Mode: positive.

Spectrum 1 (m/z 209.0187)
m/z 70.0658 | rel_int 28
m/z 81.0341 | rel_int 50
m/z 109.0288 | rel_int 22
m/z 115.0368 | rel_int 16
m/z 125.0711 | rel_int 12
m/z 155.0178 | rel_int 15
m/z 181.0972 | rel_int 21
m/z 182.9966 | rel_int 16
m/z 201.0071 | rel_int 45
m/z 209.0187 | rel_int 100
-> Small ions: 109.0288 C6H5O2+. Formula: undetermined. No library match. It comes off at 279 s.

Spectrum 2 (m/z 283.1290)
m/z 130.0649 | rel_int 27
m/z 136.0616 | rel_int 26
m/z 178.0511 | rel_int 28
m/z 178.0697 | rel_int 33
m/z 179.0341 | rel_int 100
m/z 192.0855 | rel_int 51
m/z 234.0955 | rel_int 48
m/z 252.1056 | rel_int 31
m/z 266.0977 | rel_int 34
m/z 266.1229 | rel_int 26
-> Small ions: 136.0616 C5H6N5+, 130.0649 C9H8N+. Often a marker: 136.0616 (protonated adenine), 130.0649 (indole methylene); isomers are possible. Formula: undetermined. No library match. It comes off at 283 s.

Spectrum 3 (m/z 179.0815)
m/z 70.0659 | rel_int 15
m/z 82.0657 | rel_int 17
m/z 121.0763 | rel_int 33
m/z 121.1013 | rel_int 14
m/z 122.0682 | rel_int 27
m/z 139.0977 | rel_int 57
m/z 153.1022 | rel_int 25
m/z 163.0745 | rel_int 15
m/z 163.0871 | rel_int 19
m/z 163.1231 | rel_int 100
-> Ion formula C9H11N2O2+; adduct and structure open. A better scan would help confirm this. Much of the strong signal is not assigned to this ion. It comes off at 287 s.

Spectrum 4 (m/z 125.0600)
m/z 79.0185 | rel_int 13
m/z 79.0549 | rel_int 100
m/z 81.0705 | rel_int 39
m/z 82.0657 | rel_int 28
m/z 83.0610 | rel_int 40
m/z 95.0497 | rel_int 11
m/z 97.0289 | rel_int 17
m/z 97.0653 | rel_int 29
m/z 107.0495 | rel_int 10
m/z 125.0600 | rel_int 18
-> C7H9O2+; most likely C7H8O2 as [M+H]+. No structure assigned. Estimated probability 0.74. It comes off at 288 s.
Peaks: 79.0185 C5H3O+ (C2H6O lost) | 79.0549 C6H7+ (CH2O2 lost) | 81.0705 C6H9+ (CO2 lost) | 95.0497 C6H7O+ (CH2O lost) | 97.0289 C5H5O2+ (C2H4 lost) | 97.0653 C6H9O+ (CO lost) | 107.0495 C7H7O+ (H2O lost) | 125.0600 C7H9O2+ (precursor)

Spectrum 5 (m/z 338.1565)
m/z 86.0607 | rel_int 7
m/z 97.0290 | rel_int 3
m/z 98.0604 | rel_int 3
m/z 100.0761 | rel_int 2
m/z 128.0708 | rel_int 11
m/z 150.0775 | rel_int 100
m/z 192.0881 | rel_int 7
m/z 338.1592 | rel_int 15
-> C13H20N7O4+; most likely C13H19N7O4 as [M+H]+. No structure assigned. Class: Purine nucleosides. Estimated probability 0.82. It comes off at 292 s.
Peaks: 86.0607 C4H8NO+ | 128.0708 C6H10NO2+ | 150.0775 C6H8N5+ | 192.0881 C8H10N5O+ | 338.1592 C13H20N7O4+ (precursor)

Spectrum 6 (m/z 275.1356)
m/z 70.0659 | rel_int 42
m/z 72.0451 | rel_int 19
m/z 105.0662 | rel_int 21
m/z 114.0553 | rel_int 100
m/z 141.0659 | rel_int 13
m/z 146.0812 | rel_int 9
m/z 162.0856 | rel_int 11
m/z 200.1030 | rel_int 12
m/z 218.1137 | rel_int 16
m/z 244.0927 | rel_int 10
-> C10H19N4O5+; most likely C10H18N4O5 as [M+H]+. No structure assigned. A better scan would help confirm this. Estimated probability 0.76. It comes off at 293 s.
Peaks: 70.0659 C4H8N+ | 72.0451 C3H6NO+ | 105.0662 C3H9N2O2+ | 114.0553 C5H8NO2+ | 141.0659 C6H9N2O2+ | 146.0812 C6H12NO3+ | 200.1030 C8H14N3O3+ (C2H5NO2 lost) | 218.1137 C8H16N3O4+ (C2H3NO lost) | 244.0927 C9H14N3O5+ (CH5N lost)

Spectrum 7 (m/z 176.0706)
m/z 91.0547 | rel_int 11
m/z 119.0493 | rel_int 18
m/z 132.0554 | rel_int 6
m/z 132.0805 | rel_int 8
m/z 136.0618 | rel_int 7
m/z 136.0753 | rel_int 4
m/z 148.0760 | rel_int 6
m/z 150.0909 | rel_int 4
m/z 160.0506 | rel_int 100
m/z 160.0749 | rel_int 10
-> Ion formula C10H10NO2+; adduct and structure open. A better scan would help confirm this. It comes off at 298 s.

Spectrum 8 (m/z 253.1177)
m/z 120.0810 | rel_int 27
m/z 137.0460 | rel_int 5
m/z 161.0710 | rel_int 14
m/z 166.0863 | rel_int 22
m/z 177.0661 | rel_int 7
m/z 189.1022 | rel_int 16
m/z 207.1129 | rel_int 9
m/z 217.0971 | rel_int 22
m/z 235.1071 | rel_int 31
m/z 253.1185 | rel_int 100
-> Ion formula probably C12H17N2O4+. Estimated probability 0.57. It comes off at 304 s.
Peaks: 120.0810 C8H10N+ | 161.0710 C9H9N2O+ (C3H8O3 lost) | 166.0863 C9H12NO2+ (C3H5NO2 lost) | 177.0661 C9H9N2O2+ (C3H8O2 lost) | 189.1022 C11H13N2O+ (CH2O2 + H2O lost) | 207.1129 C11H15N2O2+ (CH2O2 lost) | 217.0971 C12H13N2O2+ (2 H2O lost) | 253.1185 C12H17N2O4+ (precursor)

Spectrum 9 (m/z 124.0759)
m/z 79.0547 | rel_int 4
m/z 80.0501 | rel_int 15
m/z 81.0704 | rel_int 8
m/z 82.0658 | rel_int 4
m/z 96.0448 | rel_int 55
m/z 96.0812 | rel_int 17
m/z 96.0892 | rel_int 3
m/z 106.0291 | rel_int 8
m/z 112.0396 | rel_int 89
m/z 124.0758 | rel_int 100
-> Ion formula C7H10NO+; adduct and structure open. It comes off at 325 s.

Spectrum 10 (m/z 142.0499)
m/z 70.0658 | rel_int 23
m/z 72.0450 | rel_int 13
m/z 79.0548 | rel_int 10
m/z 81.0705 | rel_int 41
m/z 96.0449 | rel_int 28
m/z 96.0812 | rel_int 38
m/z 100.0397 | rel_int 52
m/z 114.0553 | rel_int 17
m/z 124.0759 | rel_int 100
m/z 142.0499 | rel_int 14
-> Ion formula C6H8NO3+; adduct and structure open. It comes off at 329 s.

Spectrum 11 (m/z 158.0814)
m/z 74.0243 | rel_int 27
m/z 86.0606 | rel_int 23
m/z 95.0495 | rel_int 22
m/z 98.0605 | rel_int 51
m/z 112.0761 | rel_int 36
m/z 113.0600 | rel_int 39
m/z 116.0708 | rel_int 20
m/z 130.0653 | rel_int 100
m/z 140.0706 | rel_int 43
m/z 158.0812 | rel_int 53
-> Ion formula C7H12NO3+; adduct and structure open. May be an in-source fragment. Estimated probability 0.98. It comes off at 333 s.
Peaks: 74.0243 C2H4NO2+ (C5H8O lost) | 86.0606 C4H8NO+ (C3H4O2 lost) | 95.0495 C6H7O+ (CH5NO2 lost) | 98.0605 C5H8NO+ (C2H4O2 lost) | 112.0761 C6H10NO+ (CH2O2 lost) | 113.0600 C6H9O2+ (CH3NO lost) | 116.0708 C5H10NO2+ (C2H2O lost) | 140.0706 C7H10NO2+ (H2O lost) | 158.0812 C7H12NO3+ (precursor)

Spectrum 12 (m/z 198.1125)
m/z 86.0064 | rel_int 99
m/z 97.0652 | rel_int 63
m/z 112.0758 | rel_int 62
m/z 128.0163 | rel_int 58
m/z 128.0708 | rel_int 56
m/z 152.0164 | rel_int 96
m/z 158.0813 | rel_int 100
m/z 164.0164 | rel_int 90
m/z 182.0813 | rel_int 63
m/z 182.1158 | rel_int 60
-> Ion formula probably C10H16NO3+. Estimated probability 0.63. It comes off at 340 s.
Peaks: 97.0652 C6H9O+ | 112.0758 C6H10NO+ (C4H6O2 lost) | 128.0708 C6H10NO2+ (C4H6O lost) | 158.0813 C7H12NO3+ (C3H4 lost) | 182.0813 C9H12NO3+ (CH4 lost)

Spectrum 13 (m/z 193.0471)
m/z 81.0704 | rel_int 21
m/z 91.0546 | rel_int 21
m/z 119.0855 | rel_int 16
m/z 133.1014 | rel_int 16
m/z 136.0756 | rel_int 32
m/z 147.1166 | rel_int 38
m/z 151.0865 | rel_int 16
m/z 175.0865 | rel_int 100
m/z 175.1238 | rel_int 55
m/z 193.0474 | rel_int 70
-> Small ions: 91.0546 C7H7+, 81.0704 C6H9+. Often a marker: 91.0546 (benzyl or tropylium); isomers are possible. Formula: undetermined. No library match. It comes off at 350 s.

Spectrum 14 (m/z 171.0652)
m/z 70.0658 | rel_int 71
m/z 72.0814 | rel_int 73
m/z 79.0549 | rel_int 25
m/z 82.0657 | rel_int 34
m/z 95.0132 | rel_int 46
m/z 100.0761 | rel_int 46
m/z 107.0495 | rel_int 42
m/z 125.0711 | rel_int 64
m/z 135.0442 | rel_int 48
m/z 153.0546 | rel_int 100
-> Mass differences fit H2O to 153.0546, 2 H2O to 135.0442, CH2O2 + H2O to 107.0495. Small ions: 153.0546 C8H9O3+, 125.0711 C6H9N2O+, 107.0495 C7H7O+, 95.0132 C5H3O2+, 79.0549 C6H7+. Formula: undetermined. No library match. It comes off at 362 s.

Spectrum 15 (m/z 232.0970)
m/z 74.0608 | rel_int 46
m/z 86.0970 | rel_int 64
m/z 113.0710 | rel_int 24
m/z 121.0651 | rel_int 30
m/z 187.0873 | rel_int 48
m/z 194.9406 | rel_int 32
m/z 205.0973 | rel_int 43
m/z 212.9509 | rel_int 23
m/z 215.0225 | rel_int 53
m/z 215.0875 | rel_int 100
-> Small ions: 121.0651 C8H9O+, 113.0710 C5H9N2O+, 86.0970 C5H12N+. Often a marker: 86.0970 (leucine or isoleucine immonium); isomers are possible. Formula: undetermined. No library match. It comes off at 369 s.

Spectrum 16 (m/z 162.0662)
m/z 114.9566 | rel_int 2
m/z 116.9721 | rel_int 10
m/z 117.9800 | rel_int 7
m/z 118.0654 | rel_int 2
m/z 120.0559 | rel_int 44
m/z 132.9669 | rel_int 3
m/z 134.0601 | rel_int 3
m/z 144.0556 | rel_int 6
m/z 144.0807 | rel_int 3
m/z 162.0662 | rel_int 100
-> C8H8N3O+; most likely C8H7N3O as [M+H]+. No structure assigned. Estimated probability 0.86. It comes off at 402 s.
Peaks: 120.0559 C6H6N3+ (C2H2O lost) | 144.0556 C8H6N3+ (H2O lost) | 162.0662 C8H8N3O+ (precursor)

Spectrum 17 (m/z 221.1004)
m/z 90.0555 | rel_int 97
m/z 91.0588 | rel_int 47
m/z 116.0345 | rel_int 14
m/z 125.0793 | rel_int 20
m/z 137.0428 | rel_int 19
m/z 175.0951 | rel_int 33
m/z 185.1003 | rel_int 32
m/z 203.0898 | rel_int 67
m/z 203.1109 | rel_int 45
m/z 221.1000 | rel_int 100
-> Ion formula C12H14NO3+; adduct and structure open. The selected precursor is its M+1 isotope peak. It comes off at 406 s.

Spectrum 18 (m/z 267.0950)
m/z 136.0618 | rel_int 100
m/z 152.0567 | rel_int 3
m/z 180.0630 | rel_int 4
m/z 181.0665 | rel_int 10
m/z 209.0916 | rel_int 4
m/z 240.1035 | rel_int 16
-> C10H16N2NaO5+; most likely C10H16N2O5 as [M+Na]+. No structure assigned. This ion alone may not settle the call. Estimated probability 0.87. It comes off at 409 s.
Peaks: 180.0630 C7H11NNaO3+ (C3H5NO2 lost)

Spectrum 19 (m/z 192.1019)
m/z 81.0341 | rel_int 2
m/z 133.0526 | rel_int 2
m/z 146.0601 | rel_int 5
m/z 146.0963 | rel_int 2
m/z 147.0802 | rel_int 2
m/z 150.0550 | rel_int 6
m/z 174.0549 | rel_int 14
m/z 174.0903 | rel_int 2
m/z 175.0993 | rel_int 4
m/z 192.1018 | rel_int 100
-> Ion formula C11H14NO2+; adduct and structure open. Estimated probability 0.98. It comes off at 423 s.
Peaks: 81.0341 C5H5O+ | 133.0526 C8H7NO+• | 146.0601 C9H8NO+ (C2H6O lost) | 146.0963 C10H12N+ (CH2O2 lost) | 147.0802 C10H11O+ (CH3NO lost) | 150.0550 C8H8NO2+ (C3H6 lost) | 175.0993 C11H13NO+• | 192.1018 C11H14NO2+ (precursor)

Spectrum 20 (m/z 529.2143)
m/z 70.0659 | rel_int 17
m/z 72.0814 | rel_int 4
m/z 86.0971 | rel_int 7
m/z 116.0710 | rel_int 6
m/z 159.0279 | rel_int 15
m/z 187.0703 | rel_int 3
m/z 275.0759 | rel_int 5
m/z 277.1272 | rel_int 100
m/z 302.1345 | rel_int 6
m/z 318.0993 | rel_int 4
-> Small ions: 116.0710 C5H10NO2+, 86.0971 C5H12N+. Formula: undetermined. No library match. It comes off at 438 s.

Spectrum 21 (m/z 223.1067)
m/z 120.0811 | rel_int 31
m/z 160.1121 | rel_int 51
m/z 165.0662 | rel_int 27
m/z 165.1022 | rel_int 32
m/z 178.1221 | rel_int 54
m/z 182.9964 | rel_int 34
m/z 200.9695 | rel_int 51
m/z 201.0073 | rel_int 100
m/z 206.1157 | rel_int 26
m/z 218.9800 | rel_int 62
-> Small ions: 165.1022 C9H13N2O+, 160.1121 C11H14N+, 120.0811 C8H10N+. Often a marker: 120.0811 (phenylalanine immonium); isomers are possible. Formula: undetermined. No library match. It comes off at 439 s.

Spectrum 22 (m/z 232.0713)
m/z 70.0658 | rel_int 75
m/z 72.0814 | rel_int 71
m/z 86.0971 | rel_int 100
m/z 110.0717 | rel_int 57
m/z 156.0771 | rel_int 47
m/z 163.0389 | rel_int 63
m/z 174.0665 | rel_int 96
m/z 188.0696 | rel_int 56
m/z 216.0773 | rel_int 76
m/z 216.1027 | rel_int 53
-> Small ions: 156.0771 C6H10N3O2+, 110.0717 C5H8N3+. Often a marker: 110.0717 (histidine immonium); isomers are possible. Formula: undetermined. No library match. It comes off at 440 s.

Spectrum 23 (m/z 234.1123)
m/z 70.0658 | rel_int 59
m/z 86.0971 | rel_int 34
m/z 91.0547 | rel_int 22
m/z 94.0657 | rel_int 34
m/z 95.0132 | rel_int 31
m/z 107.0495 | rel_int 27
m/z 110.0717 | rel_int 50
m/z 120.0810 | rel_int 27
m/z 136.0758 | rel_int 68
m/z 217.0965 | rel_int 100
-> Ion formula probably C13H16NO3+. This ion alone may not settle the call. Estimated probability 0.73. It comes off at 442 s.
Peaks: 70.0658 C4H8N+ | 86.0971 C5H12N+ | 91.0547 C7H7+ | 94.0657 C6H8N+ | 95.0132 C5H3O2+ | 107.0495 C7H7O+ | 120.0810 C8H10N+ | 136.0758 C8H10NO+ (C5H6O2 lost)

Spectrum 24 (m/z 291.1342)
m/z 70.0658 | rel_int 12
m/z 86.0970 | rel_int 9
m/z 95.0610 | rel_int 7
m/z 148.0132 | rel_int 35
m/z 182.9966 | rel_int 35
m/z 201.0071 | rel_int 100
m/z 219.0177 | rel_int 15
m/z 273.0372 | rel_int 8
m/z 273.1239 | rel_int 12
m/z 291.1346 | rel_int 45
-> Mass differences fit H2O to 273.1239. Small ions: 95.0610 C5H7N2+, 86.0970 C5H12N+. Formula: undetermined. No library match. It comes off at 443 s.

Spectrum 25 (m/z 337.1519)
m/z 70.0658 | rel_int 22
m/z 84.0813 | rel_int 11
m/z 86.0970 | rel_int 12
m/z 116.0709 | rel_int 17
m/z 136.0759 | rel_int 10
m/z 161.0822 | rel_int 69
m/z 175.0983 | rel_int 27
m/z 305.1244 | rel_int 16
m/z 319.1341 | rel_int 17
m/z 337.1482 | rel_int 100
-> Mass differences fit C6H10O5 to 175.0983. Small ions: 161.0822 C8H9N4+, 136.0759 C8H10NO+, 116.0709 C5H10NO2+, 86.0970 C5H12N+, 84.0813 C5H10N+. Often a marker: 86.0970 (leucine or isoleucine immonium), 84.0813 (lysine or pipecolate immonium); isomers are possible. Formula: undetermined. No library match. It comes off at 445 s.

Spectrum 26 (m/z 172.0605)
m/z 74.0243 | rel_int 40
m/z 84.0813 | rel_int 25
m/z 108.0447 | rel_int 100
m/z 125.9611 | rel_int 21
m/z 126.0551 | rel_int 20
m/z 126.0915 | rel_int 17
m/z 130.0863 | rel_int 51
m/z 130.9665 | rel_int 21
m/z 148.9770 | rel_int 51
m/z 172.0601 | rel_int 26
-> C7H10NO4+; most likely C7H9NO4 as [M+H]+. No structure assigned. Estimated probability 0.84. It comes off at 451 s.
Peaks: 74.0243 C2H4NO2+ (C5H6O2 lost) | 84.0813 C5H10N+ (C2O4 lost) | 108.0447 C6H6NO+ (CH2O2 + H2O lost) | 126.0551 C6H8NO2+ (CH2O2 lost) | 172.0601 C7H10NO4+ (precursor)

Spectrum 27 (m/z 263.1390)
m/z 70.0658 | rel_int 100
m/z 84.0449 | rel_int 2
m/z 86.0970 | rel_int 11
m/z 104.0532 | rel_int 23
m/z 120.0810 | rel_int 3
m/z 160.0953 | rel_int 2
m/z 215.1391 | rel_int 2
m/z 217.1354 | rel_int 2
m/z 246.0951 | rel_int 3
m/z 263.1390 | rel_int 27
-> [M+H]+ of C14H18N2O3; probably Prolylyphenylalanine, O=C(O)C(Cc1ccccc1)NC(=O)C1CCCN1 or a near isomer. A better scan would help confirm this. Estimated probability 0.72. It comes off at 452 s.
Candidates for C14H18N2O3 [M+H]+, with the chance of each: Prolylyphenylalanine, O=C(O)C(Cc1ccccc1)NC(=O)C1CCCN1 0.72 | none of these 0.28
Peaks: 70.0658 C4H8N+ | 86.0970 C5H12N+ | 263.1390 C14H19N2O3+ (precursor)

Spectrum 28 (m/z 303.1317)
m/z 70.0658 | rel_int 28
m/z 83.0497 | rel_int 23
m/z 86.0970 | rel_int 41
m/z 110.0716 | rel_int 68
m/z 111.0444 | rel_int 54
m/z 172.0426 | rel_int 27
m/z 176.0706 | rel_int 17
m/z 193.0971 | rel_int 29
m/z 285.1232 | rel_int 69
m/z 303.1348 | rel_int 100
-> Ion formula probably C16H19N2O4+. Estimated probability 0.61. It comes off at 455 s.
Peaks: 70.0658 C4H8N+ | 83.0497 C5H7O+ | 86.0970 C5H12N+ | 111.0444 C6H7O2+ | 176.0706 C10H10NO2+ | 193.0971 C10H13N2O2+ | 285.1232 C16H17N2O3+ (H2O lost) | 303.1348 C16H19N2O4+ (precursor)

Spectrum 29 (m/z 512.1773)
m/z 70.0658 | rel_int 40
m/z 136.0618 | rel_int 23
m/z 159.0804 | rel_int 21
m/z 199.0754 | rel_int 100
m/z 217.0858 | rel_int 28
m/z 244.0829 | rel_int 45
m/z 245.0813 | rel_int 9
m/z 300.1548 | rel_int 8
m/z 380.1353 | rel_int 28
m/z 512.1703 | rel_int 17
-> Mass differences fit C5H8O4 to 380.1353. Small ions: 159.0804 C11H11O+, 136.0618 C5H6N5+. Often a marker: 136.0618 (protonated adenine); isomers are possible. Formula: undetermined. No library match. It comes off at 455 s.

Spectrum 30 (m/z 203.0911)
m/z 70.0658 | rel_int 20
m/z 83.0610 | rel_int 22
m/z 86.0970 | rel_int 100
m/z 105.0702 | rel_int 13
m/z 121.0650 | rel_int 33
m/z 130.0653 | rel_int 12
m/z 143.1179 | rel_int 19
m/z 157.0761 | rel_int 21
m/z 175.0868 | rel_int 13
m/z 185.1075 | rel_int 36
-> Small ions: 157.0761 C10H9N2+, 130.0653 C9H8N+, 105.0702 C8H9+, 83.0610 C4H7N2+. Formula: undetermined. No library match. It comes off at 456 s.

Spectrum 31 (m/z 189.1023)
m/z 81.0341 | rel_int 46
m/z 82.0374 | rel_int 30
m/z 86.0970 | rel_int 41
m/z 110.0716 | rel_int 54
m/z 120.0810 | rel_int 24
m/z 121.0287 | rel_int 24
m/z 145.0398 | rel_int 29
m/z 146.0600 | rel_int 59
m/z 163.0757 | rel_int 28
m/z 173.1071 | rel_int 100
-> Ion formula probably C11H13N2O+. It comes off at 458 s.

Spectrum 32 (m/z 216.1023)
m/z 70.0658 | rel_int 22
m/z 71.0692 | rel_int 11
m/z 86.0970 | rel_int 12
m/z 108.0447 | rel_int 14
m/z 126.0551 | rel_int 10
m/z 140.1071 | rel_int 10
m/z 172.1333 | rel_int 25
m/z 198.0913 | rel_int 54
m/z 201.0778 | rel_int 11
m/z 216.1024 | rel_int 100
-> Ion formula probably C13H14NO2+. Estimated probability 0.65. It comes off at 464 s.
Peaks: 70.0658 C4H8N+ | 108.0447 C6H6NO+ | 126.0551 C6H8NO2+ (C7H6 lost) | 198.0913 C13H12NO+ (H2O lost) | 216.1024 C13H14NO2+ (precursor)

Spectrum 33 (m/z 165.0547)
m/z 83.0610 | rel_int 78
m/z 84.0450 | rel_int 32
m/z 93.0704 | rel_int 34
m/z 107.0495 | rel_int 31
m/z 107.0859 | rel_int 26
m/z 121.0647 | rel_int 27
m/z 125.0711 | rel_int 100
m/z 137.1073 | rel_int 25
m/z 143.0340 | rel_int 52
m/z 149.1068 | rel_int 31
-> Mass differences fit CO2 to 121.0647. Small ions: 121.0647 C8H9O+, 107.0495 C7H7O+, 93.0704 C7H9+, 84.0450 C4H6NO+, 83.0610 C4H7N2+. Often a marker: 84.0450 (glutamate or glutamine fragment); isomers are possible. Formula: undetermined. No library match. It comes off at 472 s.

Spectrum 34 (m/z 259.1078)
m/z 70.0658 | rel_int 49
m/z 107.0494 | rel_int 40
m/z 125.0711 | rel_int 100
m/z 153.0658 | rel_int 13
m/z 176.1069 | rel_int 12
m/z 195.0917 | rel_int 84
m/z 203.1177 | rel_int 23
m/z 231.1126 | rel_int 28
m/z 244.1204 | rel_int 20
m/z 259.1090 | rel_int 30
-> C14H15N2O3+; most likely C14H14N2O3 as [M+H]+. No structure assigned. Estimated probability 0.85. It comes off at 478 s.
Candidates for C14H14N2O3 [M+H]+, with the chance of each: O=C1NC(Cc2ccc(O)cc2)C(=O)N2CCC=C12 0.40 | none of these 0.60
Peaks: 70.0658 C4H8N+ | 107.0494 C7H7O+ | 125.0711 C6H9N2O+ | 153.0658 C7H9N2O2+ | 176.1069 C11H14NO+ (C3HNO2 lost) | 195.0917 C13H11N2+ (CH2O2 + H2O lost) | 203.1177 C12H15N2O+ (C2O2 lost) | 231.1126 C13H15N2O2+ (CO lost) | 259.1090 C14H15N2O3+ (precursor)

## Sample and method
Mass spectrometer: Q Exactive
Extract: methanol
Medium: MYM
Run type: medium control
Title: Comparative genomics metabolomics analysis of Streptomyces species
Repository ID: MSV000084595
